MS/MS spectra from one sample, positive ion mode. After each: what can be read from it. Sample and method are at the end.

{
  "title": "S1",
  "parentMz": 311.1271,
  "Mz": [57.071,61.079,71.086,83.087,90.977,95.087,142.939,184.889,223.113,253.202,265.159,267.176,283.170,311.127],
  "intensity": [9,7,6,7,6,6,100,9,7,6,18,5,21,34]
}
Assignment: Small ions: 95.087 C7H11+, 83.087 C6H11+, 71.086 C5H11+. No confident formula. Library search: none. Energy setting: 30.

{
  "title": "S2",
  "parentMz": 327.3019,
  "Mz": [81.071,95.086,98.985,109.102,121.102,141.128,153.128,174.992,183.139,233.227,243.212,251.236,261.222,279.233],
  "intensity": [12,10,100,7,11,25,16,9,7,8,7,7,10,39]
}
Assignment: Small ions: 153.128 C10H17O+, 121.102 C9H13+, 109.102 C8H13+, 95.086 C7H11+, 81.071 C6H9+. No confident formula. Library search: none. Energy setting: 30.

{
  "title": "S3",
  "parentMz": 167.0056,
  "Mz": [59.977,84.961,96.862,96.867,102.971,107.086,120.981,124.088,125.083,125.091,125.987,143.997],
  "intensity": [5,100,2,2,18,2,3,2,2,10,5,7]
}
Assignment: Likely inorganic or metal-containing ion. Estimated probability 0.80. Energy setting: 30.

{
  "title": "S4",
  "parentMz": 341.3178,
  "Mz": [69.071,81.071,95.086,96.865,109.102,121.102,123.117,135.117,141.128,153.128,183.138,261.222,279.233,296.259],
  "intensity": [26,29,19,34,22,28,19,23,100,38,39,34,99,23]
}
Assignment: Ion formula probably C20H41N2O2+. Another ion of the same compound would help confirm this. Estimated probability 0.67. Energy setting: 30.
Fragment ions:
183.138 C11H19O2+
153.128 C10H17O+
141.128 C9H17O+
135.117 C10H15+
123.117 C9H15+
121.102 C9H13+
109.102 C8H13+
95.086 C7H11+
81.071 C6H9+
69.071 C5H9+

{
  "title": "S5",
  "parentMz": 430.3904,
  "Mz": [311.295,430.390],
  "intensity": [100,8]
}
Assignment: Ion formula probably C25H52NO4+. Estimated probability 0.89. Energy setting: 30.
Fragment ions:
430.390 precursor
311.295 C20H39O2+

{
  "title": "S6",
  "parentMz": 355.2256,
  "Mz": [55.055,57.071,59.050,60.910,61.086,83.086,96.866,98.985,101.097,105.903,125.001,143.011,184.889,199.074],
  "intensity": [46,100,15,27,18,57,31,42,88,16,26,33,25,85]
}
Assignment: C16H36O6P+; most likely C16H35O6P as [M+H]+. No structure assigned. Estimated probability 0.89. Energy setting: 30.
Fragment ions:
199.074 C6H16O5P+
143.011 C2H8O5P+
125.001 C2H6O4P+
101.097 C6H13O+
98.985 H4O4P+
83.086 C6H11+
59.050 C3H7O+
57.071 C4H9+
55.055 C4H7+
Candidates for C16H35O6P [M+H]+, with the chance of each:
bis(2-hexoxyethyl) hydrogen phosphate, CCCCCCOCCOP(=O)(O)OCCOCCCCCC, p=0.21
2-(2-butoxyethoxy)ethyl octyl hydrogen phosphate, CCCCCCCCOP(=O)(O)OCCOCCOCCCC, p=0.12
CCCCOCCOP(OCCOCC)OCCOCCCC (in silico), p=0.03
other, p=0.64

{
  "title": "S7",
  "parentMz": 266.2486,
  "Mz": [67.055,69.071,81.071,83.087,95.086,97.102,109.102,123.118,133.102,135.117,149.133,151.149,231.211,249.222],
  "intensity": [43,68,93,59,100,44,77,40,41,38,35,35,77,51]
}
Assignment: Tentatively the lipid FA 17:1;O amide (C17H33NO2, [M+H-H2O]+). Estimated probability 0.55. Energy setting: 30.
Fragment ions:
249.222 C17H29O+
231.211 C17H27+
151.149 C11H19+
149.133 C11H17+
135.117 C10H15+
133.102 C10H13+
123.118 C9H15+
109.102 C8H13+
97.102 C7H13+
95.086 C7H11+
83.087 C6H11+
81.071 C6H9+
69.071 C5H9+
67.055 C5H7+

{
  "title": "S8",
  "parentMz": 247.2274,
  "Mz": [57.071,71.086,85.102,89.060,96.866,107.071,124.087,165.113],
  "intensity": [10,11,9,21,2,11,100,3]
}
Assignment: The ion is C14H31O3+. Another ion of the same compound would help confirm this. Energy setting: 30.

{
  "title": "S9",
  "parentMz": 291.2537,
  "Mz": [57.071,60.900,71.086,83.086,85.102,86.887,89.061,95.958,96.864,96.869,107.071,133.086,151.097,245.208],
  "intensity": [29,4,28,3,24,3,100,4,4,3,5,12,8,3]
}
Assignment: Tentatively 2-[2-(2-decoxyethoxy)ethoxy]ethanol, CCCCCCCCCCOCCOCCOCCO or a related isomer (C16H34O4, [M+H]+). Class: Organooxygen compounds. Estimated probability 0.52. Energy setting: 30.
Fragment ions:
151.097 C6H15O4+
107.071 C4H11O3+
85.102 C6H13+
71.086 C5H11+
57.071 C4H9+
Candidates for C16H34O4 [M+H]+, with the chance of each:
2-[2-(2-decoxyethoxy)ethoxy]ethanol, CCCCCCCCCCOCCOCCOCCO, p=0.52
2-[2-(2-decan-2-yloxyethoxy)ethoxy]ethanol, CCCCCCCCC(C)OCCOCCOCCO, p=0.04
other, p=0.44

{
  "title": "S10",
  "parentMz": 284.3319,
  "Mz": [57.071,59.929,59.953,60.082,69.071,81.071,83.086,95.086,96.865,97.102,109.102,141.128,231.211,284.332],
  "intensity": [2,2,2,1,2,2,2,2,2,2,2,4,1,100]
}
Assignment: Ion formula probably C19H42N+. The call may need more than this one scan. Energy setting: 30.

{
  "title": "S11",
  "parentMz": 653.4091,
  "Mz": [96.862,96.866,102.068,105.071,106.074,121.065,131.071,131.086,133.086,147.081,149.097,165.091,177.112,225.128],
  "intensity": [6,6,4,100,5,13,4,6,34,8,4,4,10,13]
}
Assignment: Small ions: 133.086 C6H13O3+, 131.086 C10H11+, 121.065 C8H9O+, 105.071 C8H9+. Possible markers: 133.086 (polyethylene glycol unit). No confident formula. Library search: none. Energy setting: 30.

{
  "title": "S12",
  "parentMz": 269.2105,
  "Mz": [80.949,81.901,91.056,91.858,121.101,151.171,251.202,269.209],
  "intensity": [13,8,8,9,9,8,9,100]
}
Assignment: Ion formula probably C14H30NaO3+. Another ion of the same compound would help confirm this. Energy setting: 30.

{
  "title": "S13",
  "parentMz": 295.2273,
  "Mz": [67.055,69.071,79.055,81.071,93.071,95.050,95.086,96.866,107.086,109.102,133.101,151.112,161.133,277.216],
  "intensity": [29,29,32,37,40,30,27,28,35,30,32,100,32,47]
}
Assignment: Tentatively the lipid FA 18:3;O (C18H30O3, [M+H]+). Estimated probability 0.55. Energy setting: 30.
Fragment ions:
161.133 C12H17+
151.112 C10H15O+
133.101 C10H13+
109.102 C8H13+
107.086 C8H11+
95.086 C7H11+
95.050 C6H7O+
93.071 C7H9+
81.071 C6H9+
79.055 C6H7+
69.071 C5H9+
67.055 C5H7+

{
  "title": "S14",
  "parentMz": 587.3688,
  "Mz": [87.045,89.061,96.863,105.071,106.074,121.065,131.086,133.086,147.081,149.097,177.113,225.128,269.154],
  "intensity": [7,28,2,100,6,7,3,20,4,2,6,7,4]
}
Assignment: Small ions: 133.086 C6H13O3+, 121.065 C8H9O+, 105.071 C8H9+, 89.061 C4H9O2+, 87.045 C4H7O2+. Possible markers: 133.086 (polyethylene glycol unit), 89.061 (polyethylene glycol unit). No confident formula. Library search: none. Energy setting: 30.

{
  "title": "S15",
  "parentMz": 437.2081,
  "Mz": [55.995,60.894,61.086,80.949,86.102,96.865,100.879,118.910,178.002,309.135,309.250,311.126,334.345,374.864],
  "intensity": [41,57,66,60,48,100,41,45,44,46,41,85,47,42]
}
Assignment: The ion is C18H39KO7P+. Another ion of the same compound would help confirm this. Much of the strong signal is not assigned to this ion. Energy setting: 30.

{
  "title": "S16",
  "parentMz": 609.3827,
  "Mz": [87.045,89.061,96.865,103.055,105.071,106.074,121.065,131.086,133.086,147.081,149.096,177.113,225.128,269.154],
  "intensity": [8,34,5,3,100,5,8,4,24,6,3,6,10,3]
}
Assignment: Small ions: 133.086 C6H13O3+, 121.065 C8H9O+, 105.071 C8H9+, 89.061 C4H9O2+, 87.045 C4H7O2+. Possible markers: 133.086 (polyethylene glycol unit), 89.061 (polyethylene glycol unit). No confident formula. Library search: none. Energy setting: 30.

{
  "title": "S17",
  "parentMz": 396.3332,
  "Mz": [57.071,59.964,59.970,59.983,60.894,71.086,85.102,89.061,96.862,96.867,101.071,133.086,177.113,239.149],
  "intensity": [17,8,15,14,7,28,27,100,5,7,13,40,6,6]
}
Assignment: C20H46NO6+; most likely C20H42O6 as [M+NH4]+. No structure assigned. Estimated probability 0.75. Energy setting: 30.
Fragment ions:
239.149 C10H23O6+
177.113 C8H17O4+
133.086 C6H13O3+
89.061 C4H9O2+
85.102 C6H13+
71.086 C5H11+
57.071 C4H9+
Candidates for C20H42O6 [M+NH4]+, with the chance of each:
2-[2-[2-[2-(2-decoxyethoxy)ethoxy]ethoxy]ethoxy]ethanol, CCCCCCCCCCOCCOCCOCCOCCOCCO, p=0.38
CCCCCCCC(C)COCCOCCOCCOCCOCCO, p=0.05
CCCCCCC(C)CCOCCOCCOCCOCCOCCO, p=0.04
CC(C)CCCCCCCOCCOCCOCCOCCOCCO, p=0.04
CCCCCC(C)CCCOCCOCCOCCOCCOCCO, p=0.03
other, p=0.46

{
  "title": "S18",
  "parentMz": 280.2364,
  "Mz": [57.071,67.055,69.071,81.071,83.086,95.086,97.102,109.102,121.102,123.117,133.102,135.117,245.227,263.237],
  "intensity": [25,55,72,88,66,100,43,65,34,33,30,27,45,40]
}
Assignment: Tentatively the lipid FA 18:2;O (C18H32O3, [M+H-H2O]+). The selected precursor is its M+1 isotope peak. Estimated probability 0.51. Energy setting: 30.

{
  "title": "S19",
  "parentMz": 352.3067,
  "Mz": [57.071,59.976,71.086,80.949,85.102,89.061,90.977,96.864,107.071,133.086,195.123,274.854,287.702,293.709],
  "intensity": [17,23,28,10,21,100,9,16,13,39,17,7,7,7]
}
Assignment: C18H42NO5+; most likely C18H38O5 as [M+NH4]+. No structure assigned. Estimated probability 0.82. Energy setting: 30.
Fragment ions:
195.123 C8H19O5+
107.071 C4H11O3+
85.102 C6H13+
71.086 C5H11+
57.071 C4H9+
Candidates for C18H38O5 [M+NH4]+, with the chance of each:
2-[2-[2-(2-decoxyethoxy)ethoxy]ethoxy]ethanol, CCCCCCCCCCOCCOCCOCCOCCO, p=0.43
2-[2-[2-[2-(2-methylnonoxy)ethoxy]ethoxy]ethoxy]ethanol, CCCCCCCC(C)COCCOCCOCCOCCO, p=0.04
other, p=0.53

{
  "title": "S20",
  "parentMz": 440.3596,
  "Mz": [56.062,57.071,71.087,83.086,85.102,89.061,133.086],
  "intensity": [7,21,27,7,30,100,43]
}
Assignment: Tentatively CCCCCCCCCCOCCOCCOCCOCCOCCOCCO or a related isomer (C22H46O7, [M+NH4]+). Estimated probability 0.62. Energy setting: 30.
Fragment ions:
133.086 C6H13O3+
89.061 C4H9O2+
85.102 C6H13+
83.086 C6H11+
71.087 C5H11+
57.071 C4H9+
Candidates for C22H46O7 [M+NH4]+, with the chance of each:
CCCCCCCCCCOCCOCCOCCOCCOCCOCCO, p=0.62
CC(C)CCCCCCCOCCOCCOCCOCCOCCOCCO, p=0.06
other, p=0.32

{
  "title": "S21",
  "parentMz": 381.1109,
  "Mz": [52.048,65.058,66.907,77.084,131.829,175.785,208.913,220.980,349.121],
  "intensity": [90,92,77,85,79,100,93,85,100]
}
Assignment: Ion formula probably C20H22KO5+. Another ion of the same compound would help confirm this. Much of the strong signal is not assigned to this ion. Energy setting: 30.

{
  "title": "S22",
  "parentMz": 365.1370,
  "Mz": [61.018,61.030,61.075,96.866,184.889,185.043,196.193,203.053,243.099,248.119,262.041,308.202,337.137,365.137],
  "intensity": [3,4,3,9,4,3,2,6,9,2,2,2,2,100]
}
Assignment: Ion formula probably C20H22NaO5+. Energy setting: 30.

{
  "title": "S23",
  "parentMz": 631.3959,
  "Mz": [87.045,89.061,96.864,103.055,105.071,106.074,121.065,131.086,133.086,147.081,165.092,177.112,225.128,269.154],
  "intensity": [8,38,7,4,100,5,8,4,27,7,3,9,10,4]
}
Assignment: Small ions: 133.086 C6H13O3+, 121.065 C8H9O+, 105.071 C8H9+, 89.061 C4H9O2+, 87.045 C4H7O2+. Possible markers: 133.086 (polyethylene glycol unit), 89.061 (polyethylene glycol unit). Candidate ion formulas, none certain: C35H55N2O8+, score 0.10. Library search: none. Energy setting: 30.

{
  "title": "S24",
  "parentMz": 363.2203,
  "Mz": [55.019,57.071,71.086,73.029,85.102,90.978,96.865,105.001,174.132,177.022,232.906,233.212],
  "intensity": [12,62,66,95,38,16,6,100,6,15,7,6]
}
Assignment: Ion formula probably C18H35O5S+. Estimated probability 0.80. Energy setting: 30.
Fragment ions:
233.212 C13H29O3+
177.022 C6H9O4S+
105.001 C3H5O2S+
85.102 C6H13+
73.029 C3H5O2+
71.086 C5H11+
57.071 C4H9+
55.019 C3H3O+
Candidates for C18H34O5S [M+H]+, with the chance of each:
CCCCCCCCCCCCOC(=O)CCS(=O)CCC(=O)O (in silico), p=0.17
other, p=0.83

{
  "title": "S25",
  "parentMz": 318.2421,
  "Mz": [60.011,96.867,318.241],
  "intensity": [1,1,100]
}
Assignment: The ion is C18H33NNaO2+. Another ion of the same compound would help confirm this. Energy setting: 30.

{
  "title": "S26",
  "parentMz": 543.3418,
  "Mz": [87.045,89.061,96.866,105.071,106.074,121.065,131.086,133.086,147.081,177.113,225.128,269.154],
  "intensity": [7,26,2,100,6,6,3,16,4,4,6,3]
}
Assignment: Small ions: 133.086 C6H13O3+, 121.065 C8H9O+, 105.071 C8H9+, 89.061 C4H9O2+, 87.045 C4H7O2+. Possible markers: 133.086 (polyethylene glycol unit), 89.061 (polyethylene glycol unit). No confident formula. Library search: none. Energy setting: 30.

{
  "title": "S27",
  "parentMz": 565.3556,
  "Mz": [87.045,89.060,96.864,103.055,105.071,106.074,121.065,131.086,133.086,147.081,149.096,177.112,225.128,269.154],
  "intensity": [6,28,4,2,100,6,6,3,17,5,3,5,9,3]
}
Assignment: Small ions: 133.086 C6H13O3+, 121.065 C8H9O+, 105.071 C8H9+, 89.060 C4H9O2+, 87.045 C4H7O2+. Possible markers: 133.086 (polyethylene glycol unit), 89.060 (polyethylene glycol unit). No confident formula. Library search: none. Energy setting: 30.

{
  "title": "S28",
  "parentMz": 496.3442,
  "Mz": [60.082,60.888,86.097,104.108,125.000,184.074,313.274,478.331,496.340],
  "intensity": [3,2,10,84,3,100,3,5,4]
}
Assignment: Candidate ion formulas, none certain: C31H46NO4+, score 0.93. Top candidate: [M+H]+ of C31H45NO4. Assuming C31H46NO4+: main product ions: 104.108 C5H14NO+, 86.097 C5H12N+. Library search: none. Energy setting: 30.

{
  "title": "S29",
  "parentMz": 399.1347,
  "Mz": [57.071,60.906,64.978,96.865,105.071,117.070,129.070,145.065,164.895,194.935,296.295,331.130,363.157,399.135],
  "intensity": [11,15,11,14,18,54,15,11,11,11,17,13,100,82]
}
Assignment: Small ions: 129.070 C10H9+, 117.070 C9H9+, 105.071 C8H9+, 57.071 C4H9+. No confident formula. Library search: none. Energy setting: 30.
